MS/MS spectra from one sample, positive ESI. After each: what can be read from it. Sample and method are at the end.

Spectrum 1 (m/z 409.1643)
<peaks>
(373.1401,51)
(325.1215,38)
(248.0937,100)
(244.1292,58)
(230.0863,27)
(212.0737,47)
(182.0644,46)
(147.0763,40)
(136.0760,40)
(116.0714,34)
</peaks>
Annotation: By mass alone: 147.0763 C5H11N2O3+, 116.0714 C5H10NO2+. No confident formula. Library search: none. Retention time: 85 s.

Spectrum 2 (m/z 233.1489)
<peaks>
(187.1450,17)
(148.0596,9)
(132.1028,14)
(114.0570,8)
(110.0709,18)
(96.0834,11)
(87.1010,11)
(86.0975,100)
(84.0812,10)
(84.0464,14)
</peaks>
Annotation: Ion C10H21N2O4+, likely [M+H]+ of C10H20N2O4; structure open. Estimated probability 0.79. Retention time: 67 s.
Peak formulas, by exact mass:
  84.0812: C5H10N+
  86.0975: C5H12N+
  132.1028: C6H14NO2+
  187.1450: C9H19N2O2+ loss of CH2O2

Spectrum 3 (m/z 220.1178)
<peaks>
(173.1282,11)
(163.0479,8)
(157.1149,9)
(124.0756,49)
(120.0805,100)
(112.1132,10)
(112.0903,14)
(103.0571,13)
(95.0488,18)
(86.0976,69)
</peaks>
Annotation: Best ion formula, uncertain: C9H18NO5+. Estimated probability 0.66. Retention time: 81 s.
Ranked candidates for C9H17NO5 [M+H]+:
  pantothenic acid, CC(C)(CO)C(O)C(=O)NCCC(=O)O: 10%
  not listed: 90%
Peak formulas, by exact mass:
  86.0976: C5H12N+
  95.0488: C6H7O+
  112.1132: C7H14N+
  120.0805: C8H10N+
  124.0756: C7H10NO+ loss of C2H8O4

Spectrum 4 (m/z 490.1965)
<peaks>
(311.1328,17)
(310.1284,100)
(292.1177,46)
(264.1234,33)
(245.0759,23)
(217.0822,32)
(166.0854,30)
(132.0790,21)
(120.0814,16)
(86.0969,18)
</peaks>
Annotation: By mass alone: 120.0814 C8H10N+, 86.0969 C5H12N+. Often a marker: 120.0814 (phenylalanine immonium), 86.0969 (leucine or isoleucine immonium); isomers are possible. No confident formula. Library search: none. Retention time: 68 s.

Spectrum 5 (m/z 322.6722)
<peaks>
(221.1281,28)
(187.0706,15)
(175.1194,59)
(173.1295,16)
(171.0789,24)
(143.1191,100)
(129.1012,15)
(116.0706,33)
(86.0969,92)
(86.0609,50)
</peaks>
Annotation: By mass alone: 116.0706 C5H10NO2+, 86.0969 C5H12N+, 86.0609 C4H8NO+. Often a marker: 86.0969 (leucine or isoleucine immonium); isomers are possible. No confident formula. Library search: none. Retention time: 86 s.

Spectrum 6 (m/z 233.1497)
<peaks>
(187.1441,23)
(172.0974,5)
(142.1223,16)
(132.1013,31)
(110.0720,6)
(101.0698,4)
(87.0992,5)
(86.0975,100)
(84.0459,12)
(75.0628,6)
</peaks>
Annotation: Ion C10H21N2O4+, likely [M+H]+ of C10H20N2O4; structure open. Class: Carboxylic acids and derivatives. Estimated probability 0.82. Retention time: 70 s.
Peak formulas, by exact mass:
  86.0975: C5H12N+
  132.1013: C6H14NO2+
  142.1223: C8H16NO+ loss of C2H5NO3
  172.0974: C8H14NO3+ loss of C2H7NO
  187.1441: C9H19N2O2+ loss of CH2O2

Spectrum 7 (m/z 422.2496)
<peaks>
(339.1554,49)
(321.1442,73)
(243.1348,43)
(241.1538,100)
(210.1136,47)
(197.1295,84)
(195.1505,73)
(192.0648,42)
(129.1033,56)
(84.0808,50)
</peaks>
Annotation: Ion C18H36N3O8+, likely [M+H]+ of C18H35N3O8; structure open. A better scan would help confirm this. Estimated probability 0.73. Retention time: 74 s.
Peak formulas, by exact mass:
  84.0808: C5H10N+
  129.1033: C6H13N2O+
  195.1505: C11H19N2O+
  197.1295: C10H17N2O2+
  210.1136: C11H16NO3+
  243.1348: C11H19N2O4+

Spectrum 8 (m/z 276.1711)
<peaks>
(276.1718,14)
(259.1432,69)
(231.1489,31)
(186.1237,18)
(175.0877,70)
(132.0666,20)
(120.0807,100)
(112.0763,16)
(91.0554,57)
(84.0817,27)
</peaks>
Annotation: Ion C15H22N3O2+, likely [M+H]+ of C15H21N3O2; structure open. A better scan would help confirm this. Estimated probability 0.73. Retention time: 85 s.
Ranked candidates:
  3-(4-aminobutyl)-6-benzylpiperazine-2,5-dione, NCCCCC1NC(=O)C(Cc2ccccc2)NC1=O as [M+H]+: 18%
  Lysylphenylalanine, NCCCCC(N)C(=O)NC(Cc1ccccc1)C(=O)O as [M+H-H2O]+: 4%
  not listed: 78%
Peak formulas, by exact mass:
  84.0817: C5H10N+
  91.0554: C7H7+
  112.0763: C6H10NO+
  120.0807: C8H10N+
  175.0877: C10H11N2O+
  186.1237: C8H16N3O2+ loss of C7H6
  231.1489: C14H19N2O+ loss of CH3NO
  259.1432: C15H19N2O2+ loss of NH3
  276.1718: C15H22N3O2+ (precursor)

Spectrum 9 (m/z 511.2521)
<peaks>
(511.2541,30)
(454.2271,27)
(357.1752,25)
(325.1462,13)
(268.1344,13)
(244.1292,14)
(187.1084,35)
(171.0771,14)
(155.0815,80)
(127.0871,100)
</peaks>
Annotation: [M+H]+ of C22H34N6O8; a weak lead is CC(NC(=O)C1CCCN1C(=O)CNC(=O)C1CC(O)CN1C(=O)C1CCCN1C(=O)CN)C(=O)O or something close to it. Estimated probability 0.54. Retention time: 68 s.
Ranked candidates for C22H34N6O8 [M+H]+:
  CC(NC(=O)C1CCCN1C(=O)CNC(=O)C1CC(O)CN1C(=O)C1CCCN1C(=O)CN)C(=O)O: 54%
  not listed: 46%
Peak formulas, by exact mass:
  127.0871: C6H11N2O+
  155.0815: C7H11N2O2+
  171.0771: C7H11N2O3+
  187.1084: C8H15N2O3+
  244.1292: C10H18N3O4+
  268.1344: C17H18NO2+
  357.1752: C10H25N6O8+
  511.2541: C22H35N6O8+ (precursor)

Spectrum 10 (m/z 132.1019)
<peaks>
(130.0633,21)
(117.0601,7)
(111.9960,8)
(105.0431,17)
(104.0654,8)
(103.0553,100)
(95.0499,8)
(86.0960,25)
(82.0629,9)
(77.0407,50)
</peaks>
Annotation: Best ion formula, uncertain: C6H14NO2+. Some main peaks are unassigned, so the spectrum may be mixed. Retention time: 69 s.

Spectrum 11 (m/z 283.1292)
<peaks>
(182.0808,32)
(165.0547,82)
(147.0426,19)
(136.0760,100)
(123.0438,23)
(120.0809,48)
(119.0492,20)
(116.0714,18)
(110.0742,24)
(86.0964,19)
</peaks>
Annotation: Ion C13H19N2O5+, likely [M+H]+ of C13H18N2O5; structure open. Class: Carboxylic acids and derivatives. Estimated probability 0.87. Retention time: 60 s.
Ranked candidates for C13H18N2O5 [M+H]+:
  Thr-Tyr, CC(O)C(N)C(=O)NC(Cc1ccc(O)cc1)C(=O)O: 47%
  CC(OC(=O)C(N)Cc1ccc(O)cc1)C(N)C(=O)O: 3%
  not listed: 50%
Peak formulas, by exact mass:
  86.0964: C5H12N+
  116.0714: C5H10NO2+
  119.0492: C8H7O+
  120.0809: C8H10N+
  123.0438: C7H7O2+
  136.0760: C8H10NO+
  165.0547: C9H9O3+
  182.0808: C9H12NO3+

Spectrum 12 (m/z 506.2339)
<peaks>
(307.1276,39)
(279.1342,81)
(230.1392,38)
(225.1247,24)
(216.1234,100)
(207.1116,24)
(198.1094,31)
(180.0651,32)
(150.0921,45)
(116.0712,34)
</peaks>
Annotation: Ion C21H36N3O11+, likely [M+H]+ of C21H35N3O11; structure open. Estimated probability 0.73. Retention time: 81 s.
Ranked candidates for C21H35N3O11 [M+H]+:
  CC(C)C(NCC(=O)C(O)C(O)C(O)CO)C(=O)NC(CCC(=O)O)C(=O)N1CCCC1C(=O)O (in silico): 13%
  not listed: 87%
Peak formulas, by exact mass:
  116.0712: C5H10NO2+
  150.0921: C9H12NO+
  180.0651: C9H10NO3+
  198.1094: C5H16N3O5+
  216.1234: C10H18NO4+
  225.1247: C11H17N2O3+
  230.1392: C11H20NO4+
  279.1342: C14H19N2O4+

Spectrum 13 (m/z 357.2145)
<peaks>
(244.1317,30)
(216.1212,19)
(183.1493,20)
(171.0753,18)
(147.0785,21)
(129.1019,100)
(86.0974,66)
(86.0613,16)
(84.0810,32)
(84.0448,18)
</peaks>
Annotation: [M+H]+ of C16H28N4O5; a weak lead is Ile-Pro-Gln, CCC(C)C(N)C(=O)N1CCCC1C(=O)NC(CCC(N)=O)C(=O)O or something close to it. A better scan would help confirm this. Estimated probability 0.51. Retention time: 87 s.
Ranked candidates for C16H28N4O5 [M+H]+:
  Ile-Pro-Gln, CCC(C)C(N)C(=O)N1CCCC1C(=O)NC(CCC(N)=O)C(=O)O: 31%
  Leu-Pro-Gln, CC(C)CC(N)C(=O)N1CCCC1C(=O)NC(CCC(N)=O)C(=O)O: 16%
  not listed: 53%
Peak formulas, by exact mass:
  84.0448: C4H6NO+
  84.0810: C5H10N+
  86.0613: C4H8NO+
  86.0974: C5H12N+
  129.1019: C6H13N2O+
  183.1493: C10H19N2O+

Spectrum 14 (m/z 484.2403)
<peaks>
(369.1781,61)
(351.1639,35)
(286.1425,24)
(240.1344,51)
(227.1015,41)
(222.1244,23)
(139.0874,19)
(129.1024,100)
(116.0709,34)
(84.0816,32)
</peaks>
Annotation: Ion C21H34N5O8+, likely [M+H]+ of C21H33N5O8; structure open. Estimated probability 0.82. Retention time: 73 s.
Ranked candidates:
  NCCCCC(NC(=O)C1CCC(=O)N1)C(=O)NC(CCC(=O)O)C(=O)N1CCCC1C(=O)O as [M+H]+ (in silico): 7%
  NCCCCC(NC(=O)C(N)CCC(=O)O)C(=O)NC(CCC(=O)O)C(=O)N1CCCC1C(=O)O as [M+H-H2O]+ (in silico): 5%
  not listed: 88%
Peak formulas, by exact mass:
  84.0816: C5H10N+
  116.0709: C5H10NO2+
  129.1024: C6H13N2O+
  139.0874: C7H11N2O+
  222.1244: C11H16N3O2+
  240.1344: C11H18N3O3+
  369.1781: C16H25N4O6+

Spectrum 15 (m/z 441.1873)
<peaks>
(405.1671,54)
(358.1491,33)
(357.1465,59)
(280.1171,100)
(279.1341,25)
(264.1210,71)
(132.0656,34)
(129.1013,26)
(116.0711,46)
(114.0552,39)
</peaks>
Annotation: Ion C20H29N2O9+, likely [M+H]+ of C20H28N2O9; structure open. Class: Carboxylic acids and derivatives. A better scan would help confirm this. Estimated probability 0.88. Retention time: 80 s.
Ranked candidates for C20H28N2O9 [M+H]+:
  O=C(CNC(Cc1ccc(O)cc1)C(=O)N1CCCC1C(=O)O)C(O)C(O)C(O)CO (in silico): 6%
  O=C(O)C1CCCN1C(=O)C(Cc1ccc(O)cc1)NCC1(O)OC(CO)C(O)C1O (in silico): 5%
  not listed: 89%
Peak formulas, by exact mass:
  114.0552: C5H8NO2+
  116.0711: C5H10NO2+
  132.0656: C5H10NO3+
  279.1341: C14H19N2O4+
  280.1171: C14H18NO5+
  357.1465: C19H21N2O5+ loss of CH8O4
  358.1491: C16H24NO8+ loss of C4H5NO
  405.1671: C20H25N2O7+ loss of 2 H2O

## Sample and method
Organism or sample type: Treponema denticola
Instrument: maXis
Study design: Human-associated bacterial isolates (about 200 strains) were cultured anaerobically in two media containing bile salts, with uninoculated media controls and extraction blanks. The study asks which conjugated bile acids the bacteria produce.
Sample: time: 72 h anaerobic incubation; material: bacterial culture; medium: reinforced clostridial medium with bile salts; strain: Treponema denticola AL_2; extract: methanol; method: polar C18 reverse phase, positive ESI, maXis Q-ToF
Study: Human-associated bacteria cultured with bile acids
